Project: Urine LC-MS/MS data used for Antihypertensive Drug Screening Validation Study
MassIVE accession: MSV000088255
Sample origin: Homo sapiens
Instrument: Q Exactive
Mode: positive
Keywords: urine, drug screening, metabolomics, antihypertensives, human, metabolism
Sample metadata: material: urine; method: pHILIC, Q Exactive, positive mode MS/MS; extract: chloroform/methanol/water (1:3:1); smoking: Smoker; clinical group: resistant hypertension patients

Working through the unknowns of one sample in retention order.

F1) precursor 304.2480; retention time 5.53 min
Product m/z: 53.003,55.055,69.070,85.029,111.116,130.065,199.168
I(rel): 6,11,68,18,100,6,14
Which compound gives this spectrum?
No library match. No confident formula. Small ions: 85.029 C4H5O2+, 69.070 C5H9+, 55.055 C4H7+.

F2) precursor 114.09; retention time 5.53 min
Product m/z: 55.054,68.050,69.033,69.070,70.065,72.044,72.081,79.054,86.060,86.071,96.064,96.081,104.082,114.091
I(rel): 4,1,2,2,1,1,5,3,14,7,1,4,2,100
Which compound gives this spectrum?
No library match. No confident formula. Small ions: 96.081 C6H10N+, 86.071 C3H8N3+, 86.060 C4H8NO+, 72.081 C4H10N+, 72.044 C3H6NO+, 70.065 C4H8N+, 69.070 C5H9+, 69.033 C4H5O+, 68.050 C4H6N+, 55.054 C4H7+.

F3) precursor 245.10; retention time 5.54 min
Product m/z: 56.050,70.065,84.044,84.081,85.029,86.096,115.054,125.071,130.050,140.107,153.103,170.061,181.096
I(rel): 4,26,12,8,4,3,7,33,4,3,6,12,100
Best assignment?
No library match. No confident formula. Small ions: 125.071 C6H9N2O+, 115.054 C9H7+, 84.081 C5H10N+, 84.044 C4H6NO+, 70.065 C4H8N+.

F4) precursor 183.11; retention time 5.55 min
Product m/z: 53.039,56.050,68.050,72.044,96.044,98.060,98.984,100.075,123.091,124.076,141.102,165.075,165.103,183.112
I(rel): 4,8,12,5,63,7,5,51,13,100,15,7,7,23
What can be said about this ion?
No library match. No confident formula. Small ions: 141.102 C7H13N2O+, 100.075 C5H10NO+, 72.044 C3H6NO+, 56.050 C3H6N+.

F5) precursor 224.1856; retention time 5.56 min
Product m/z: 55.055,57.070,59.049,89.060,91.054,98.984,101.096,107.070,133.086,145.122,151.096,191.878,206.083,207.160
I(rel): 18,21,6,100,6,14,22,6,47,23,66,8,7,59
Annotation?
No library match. No confident formula. Small ions: 107.070 C4H11O3+.

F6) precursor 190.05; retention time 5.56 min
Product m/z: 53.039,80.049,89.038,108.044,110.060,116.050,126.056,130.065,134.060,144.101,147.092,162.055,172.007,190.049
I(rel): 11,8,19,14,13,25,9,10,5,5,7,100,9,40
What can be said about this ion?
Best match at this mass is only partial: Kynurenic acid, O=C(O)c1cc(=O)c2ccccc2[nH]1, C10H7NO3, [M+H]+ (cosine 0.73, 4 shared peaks). No confident formula. Small ions: 130.065 C9H8N+, 116.050 C8H6N+, 110.060 C6H8NO+, 108.044 C6H6NO+, 89.038 C7H5+, 80.049 C5H6N+.

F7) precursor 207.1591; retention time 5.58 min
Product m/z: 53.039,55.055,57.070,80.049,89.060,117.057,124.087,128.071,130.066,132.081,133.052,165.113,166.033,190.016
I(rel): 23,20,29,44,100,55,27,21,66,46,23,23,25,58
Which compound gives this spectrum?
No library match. No confident formula. Small ions: 165.113 C8H13N4+, 132.081 C9H10N+, 124.087 C6H10N3+, 89.060 C4H9O2+, 80.049 C5H6N+, 57.070 C4H9+.

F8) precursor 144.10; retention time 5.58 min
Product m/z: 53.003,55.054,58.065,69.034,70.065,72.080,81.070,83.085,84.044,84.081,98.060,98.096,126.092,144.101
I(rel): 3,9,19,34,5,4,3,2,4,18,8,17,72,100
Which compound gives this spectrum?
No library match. No confident formula. Small ions: 98.096 C6H12N+, 98.060 C5H8NO+, 84.044 C4H6NO+, 72.080 C4H10N+, 70.065 C4H8N+, 69.034 C4H5O+, 58.065 C3H8N+, 55.054 C4H7+.

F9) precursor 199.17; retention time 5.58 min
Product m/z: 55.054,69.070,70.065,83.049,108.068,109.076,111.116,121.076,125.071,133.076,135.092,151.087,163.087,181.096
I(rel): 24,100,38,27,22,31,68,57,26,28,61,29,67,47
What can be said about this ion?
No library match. No confident formula. Small ions: 111.116 C8H15+, 83.049 C5H7O+, 69.070 C5H9+, 55.054 C4H7+.

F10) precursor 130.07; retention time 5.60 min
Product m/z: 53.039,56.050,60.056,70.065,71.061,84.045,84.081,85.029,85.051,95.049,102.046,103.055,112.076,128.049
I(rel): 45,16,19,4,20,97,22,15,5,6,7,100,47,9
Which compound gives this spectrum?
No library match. No confident formula. Small ions: 84.081 C5H10N+, 56.050 C3H6N+, 53.039 C4H5+.

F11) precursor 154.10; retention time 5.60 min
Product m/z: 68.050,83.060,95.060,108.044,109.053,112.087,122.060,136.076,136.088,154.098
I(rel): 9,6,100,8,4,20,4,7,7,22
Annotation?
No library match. No confident formula.

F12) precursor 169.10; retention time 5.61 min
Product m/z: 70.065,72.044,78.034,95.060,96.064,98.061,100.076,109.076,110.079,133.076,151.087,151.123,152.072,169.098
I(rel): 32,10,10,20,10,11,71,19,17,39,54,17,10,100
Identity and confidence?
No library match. No confident formula.

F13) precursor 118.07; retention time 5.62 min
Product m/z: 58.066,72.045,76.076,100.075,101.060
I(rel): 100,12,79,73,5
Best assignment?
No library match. No confident formula. Small ions: 58.066 C3H8N+.

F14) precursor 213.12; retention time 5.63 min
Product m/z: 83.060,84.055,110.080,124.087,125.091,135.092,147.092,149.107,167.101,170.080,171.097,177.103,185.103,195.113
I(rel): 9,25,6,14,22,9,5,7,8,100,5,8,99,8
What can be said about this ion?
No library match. No confident formula.

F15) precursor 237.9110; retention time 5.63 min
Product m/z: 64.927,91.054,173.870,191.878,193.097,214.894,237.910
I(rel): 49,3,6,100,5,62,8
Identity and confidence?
Reads as inorganic or metal-containing ion. (p = 0.80)
